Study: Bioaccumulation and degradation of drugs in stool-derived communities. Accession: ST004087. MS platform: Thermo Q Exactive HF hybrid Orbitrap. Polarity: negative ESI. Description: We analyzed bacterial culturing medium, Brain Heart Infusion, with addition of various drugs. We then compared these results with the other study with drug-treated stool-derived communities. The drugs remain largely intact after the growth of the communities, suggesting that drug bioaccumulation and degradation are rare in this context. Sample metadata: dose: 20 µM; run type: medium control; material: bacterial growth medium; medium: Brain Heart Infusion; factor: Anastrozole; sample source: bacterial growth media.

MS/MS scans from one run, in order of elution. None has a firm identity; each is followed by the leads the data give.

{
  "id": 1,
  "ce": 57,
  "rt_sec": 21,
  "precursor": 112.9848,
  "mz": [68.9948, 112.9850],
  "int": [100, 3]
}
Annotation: [M-H]- of C2HF3O2, probably Trifluoroacetic acid, O=C(O)C(F)(F)F. A better scan would help confirm this. Confidence 0.78.
Peak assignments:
  68.9948 CF3-
  112.9850 precursor
Candidates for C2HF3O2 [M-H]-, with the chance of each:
  Trifluoroacetic acid, O=C(O)C(F)(F)F 78%
  other 22%

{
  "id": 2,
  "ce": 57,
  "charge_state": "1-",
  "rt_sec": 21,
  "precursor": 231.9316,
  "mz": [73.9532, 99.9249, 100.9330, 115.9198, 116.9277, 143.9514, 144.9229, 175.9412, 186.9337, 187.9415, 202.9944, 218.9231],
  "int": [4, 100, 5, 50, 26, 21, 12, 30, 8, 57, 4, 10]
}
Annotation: Likely inorganic or metal-containing ion. Confidence 0.80.

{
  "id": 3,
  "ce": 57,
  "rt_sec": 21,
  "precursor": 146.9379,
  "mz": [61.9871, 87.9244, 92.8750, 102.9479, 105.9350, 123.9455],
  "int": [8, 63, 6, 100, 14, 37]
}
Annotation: Reads as iron adduct ion (FeC2H3O4-). Confidence 0.96.

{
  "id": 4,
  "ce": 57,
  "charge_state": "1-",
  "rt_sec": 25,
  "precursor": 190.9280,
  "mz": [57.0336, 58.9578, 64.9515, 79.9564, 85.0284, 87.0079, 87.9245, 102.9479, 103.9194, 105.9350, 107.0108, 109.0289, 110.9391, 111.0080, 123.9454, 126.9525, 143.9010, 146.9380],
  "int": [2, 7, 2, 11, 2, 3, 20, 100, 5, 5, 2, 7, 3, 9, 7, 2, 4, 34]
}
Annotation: Likely inorganic or metal-containing ion. Confidence 0.80.

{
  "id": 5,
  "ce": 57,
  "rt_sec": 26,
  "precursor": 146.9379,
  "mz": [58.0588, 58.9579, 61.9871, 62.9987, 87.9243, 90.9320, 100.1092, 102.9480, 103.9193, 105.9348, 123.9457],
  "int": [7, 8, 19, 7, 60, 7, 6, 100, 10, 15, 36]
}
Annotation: Likely inorganic or metal-containing ion. Confidence 0.80.

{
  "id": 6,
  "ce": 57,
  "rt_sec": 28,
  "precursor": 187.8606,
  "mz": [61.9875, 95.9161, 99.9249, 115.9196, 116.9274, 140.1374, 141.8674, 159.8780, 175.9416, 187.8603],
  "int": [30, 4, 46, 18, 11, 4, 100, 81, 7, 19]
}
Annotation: Likely inorganic or metal-containing ion. Confidence 0.80.

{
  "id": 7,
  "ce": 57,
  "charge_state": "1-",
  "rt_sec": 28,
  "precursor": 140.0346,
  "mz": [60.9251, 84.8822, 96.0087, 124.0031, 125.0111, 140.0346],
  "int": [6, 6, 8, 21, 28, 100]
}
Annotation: Ion C6H6NO3-, likely [M-H]- of C6H7NO3; structure open. Confidence 0.76.
Peak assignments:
  96.0087 C4H2NO2-
  140.0346 precursor

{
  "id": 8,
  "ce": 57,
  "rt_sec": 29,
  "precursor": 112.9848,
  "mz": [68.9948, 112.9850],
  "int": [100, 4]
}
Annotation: [M-H]- of C2HF3O2; best candidate, uncertain: Trifluoroacetic acid, O=C(O)C(F)(F)F. Confidence 0.60.
Peak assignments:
  68.9948 CF3-
  112.9850 precursor
Candidates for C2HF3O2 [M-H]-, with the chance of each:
  Trifluoroacetic acid, O=C(O)C(F)(F)F 60%
  other 40%

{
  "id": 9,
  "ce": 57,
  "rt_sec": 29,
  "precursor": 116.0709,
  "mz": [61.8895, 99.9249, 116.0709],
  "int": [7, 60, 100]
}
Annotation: Ion formula C5H10NO2-; adduct and structure open. A better scan would help confirm this.

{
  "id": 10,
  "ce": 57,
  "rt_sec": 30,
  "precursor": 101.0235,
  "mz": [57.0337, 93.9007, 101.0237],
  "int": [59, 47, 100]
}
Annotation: Ion formula C4H5O3-; adduct and structure open. A better scan would help confirm this. Confidence 0.90.
Peak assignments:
  57.0337 C3H5O-
  101.0237 precursor

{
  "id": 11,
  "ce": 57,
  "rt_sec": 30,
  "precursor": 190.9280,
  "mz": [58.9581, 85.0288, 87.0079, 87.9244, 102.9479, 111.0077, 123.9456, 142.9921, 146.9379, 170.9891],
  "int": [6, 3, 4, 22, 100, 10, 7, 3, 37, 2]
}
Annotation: Likely inorganic or metal-containing ion. Confidence 0.80.

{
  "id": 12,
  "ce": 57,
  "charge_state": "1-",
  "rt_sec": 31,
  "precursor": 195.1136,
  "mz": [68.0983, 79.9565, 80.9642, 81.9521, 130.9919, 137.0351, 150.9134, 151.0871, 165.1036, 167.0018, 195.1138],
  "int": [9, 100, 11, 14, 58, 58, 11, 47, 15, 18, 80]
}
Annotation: Ion C10H15N2O2-, likely [M-H]- of C10H16N2O2; structure open.

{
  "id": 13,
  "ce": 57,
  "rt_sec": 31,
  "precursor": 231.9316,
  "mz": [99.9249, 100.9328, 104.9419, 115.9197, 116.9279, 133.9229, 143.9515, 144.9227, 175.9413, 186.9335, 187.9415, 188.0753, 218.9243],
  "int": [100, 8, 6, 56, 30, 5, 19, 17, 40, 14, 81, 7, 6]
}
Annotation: Likely inorganic or metal-containing ion. Confidence 0.80.

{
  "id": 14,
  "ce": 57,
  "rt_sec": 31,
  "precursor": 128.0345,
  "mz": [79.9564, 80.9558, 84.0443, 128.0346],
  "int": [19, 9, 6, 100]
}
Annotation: Ion formula probably C5H6NO3-. A better scan would help confirm this.

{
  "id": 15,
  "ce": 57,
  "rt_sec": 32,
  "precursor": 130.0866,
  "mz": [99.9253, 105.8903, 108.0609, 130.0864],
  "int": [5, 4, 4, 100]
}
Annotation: Ion formula probably C6H12NO2-.

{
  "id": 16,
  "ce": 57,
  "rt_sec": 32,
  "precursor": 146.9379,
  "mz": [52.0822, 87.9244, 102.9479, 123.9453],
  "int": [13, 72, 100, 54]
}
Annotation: Reads as iron adduct ion (FeC2H3O4-). Confidence 0.96.

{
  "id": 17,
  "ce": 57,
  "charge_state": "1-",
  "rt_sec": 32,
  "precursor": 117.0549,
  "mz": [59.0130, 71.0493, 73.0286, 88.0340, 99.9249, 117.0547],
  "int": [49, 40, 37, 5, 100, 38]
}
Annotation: Ion formula C5H9O3-; adduct and structure open. Confidence 0.99.
Peak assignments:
  59.0130 C2H3O2-
  71.0493 C4H7O-
  73.0286 C3H5O2-
  117.0547 precursor

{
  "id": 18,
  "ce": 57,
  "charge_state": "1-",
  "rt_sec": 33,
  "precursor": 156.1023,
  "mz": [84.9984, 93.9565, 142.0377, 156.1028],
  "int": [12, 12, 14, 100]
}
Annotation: Ion formula probably C8H14NO2-.

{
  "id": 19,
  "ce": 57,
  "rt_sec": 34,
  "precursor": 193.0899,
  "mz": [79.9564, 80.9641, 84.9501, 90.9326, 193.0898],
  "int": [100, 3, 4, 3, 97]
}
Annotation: [M-H]- of C8H18O3S; best candidate, uncertain: octane-1-sulfonic acid, CCCCCCCCS(=O)(=O)O. Confidence 0.66.
Candidates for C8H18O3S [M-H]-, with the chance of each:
  octane-1-sulfonic acid, CCCCCCCCS(=O)(=O)O 66%
  other 34%

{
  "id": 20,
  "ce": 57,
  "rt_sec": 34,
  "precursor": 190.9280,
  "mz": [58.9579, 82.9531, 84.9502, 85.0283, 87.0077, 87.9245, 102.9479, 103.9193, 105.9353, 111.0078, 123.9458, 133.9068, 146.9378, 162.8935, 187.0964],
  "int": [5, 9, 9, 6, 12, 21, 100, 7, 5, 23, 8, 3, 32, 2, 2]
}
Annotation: Likely inorganic or metal-containing ion. Confidence 0.80.

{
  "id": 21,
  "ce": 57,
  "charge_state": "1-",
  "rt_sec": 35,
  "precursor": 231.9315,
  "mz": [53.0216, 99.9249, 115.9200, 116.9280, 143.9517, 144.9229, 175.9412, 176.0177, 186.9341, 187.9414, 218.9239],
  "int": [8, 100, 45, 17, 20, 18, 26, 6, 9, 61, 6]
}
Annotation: Likely inorganic or metal-containing ion. Confidence 0.80.

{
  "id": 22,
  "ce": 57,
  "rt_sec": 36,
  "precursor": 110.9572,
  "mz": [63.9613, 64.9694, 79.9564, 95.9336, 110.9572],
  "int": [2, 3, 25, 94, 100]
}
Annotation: [M-H]- of CH4O2S2; best candidate, uncertain: (sulfanylsulfonyl)methane, CS(=O)(=O)S. Likely class: Sulfonyls. Confidence 0.53.
Candidates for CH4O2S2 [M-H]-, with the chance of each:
  (sulfanylsulfonyl)methane, CS(=O)(=O)S 53%
  sulfinosulfanylmethane, CSS(=O)O 14%
  other 33%

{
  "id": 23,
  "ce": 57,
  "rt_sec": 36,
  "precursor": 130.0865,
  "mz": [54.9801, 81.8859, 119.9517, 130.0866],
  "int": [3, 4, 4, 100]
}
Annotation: Ion formula probably C6H12NO2-.

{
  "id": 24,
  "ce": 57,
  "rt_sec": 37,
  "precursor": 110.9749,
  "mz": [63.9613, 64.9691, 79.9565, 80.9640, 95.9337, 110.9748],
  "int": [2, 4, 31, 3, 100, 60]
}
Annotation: Likely inorganic or metal-containing ion. Confidence 0.80. The spectrum may be mixed.

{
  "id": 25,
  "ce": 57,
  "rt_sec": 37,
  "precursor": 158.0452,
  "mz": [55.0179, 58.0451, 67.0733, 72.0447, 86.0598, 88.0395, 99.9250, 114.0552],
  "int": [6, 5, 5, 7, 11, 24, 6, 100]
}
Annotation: Ion C6H8NO4-, likely [M-H]- of C6H9NO4; structure open. Confidence 0.81.
Peak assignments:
  55.0179 C3H3O-
  72.0447 C3H6NO-
  86.0598 C4H8NO-
  88.0395 C3H6NO2-
  114.0552 C5H8NO2-
Candidates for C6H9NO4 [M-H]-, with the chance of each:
  2-(2-oxopropanoylamino)propanoic acid, CC(=O)C(=O)NC(C)C(=O)O 30%
  other 70%
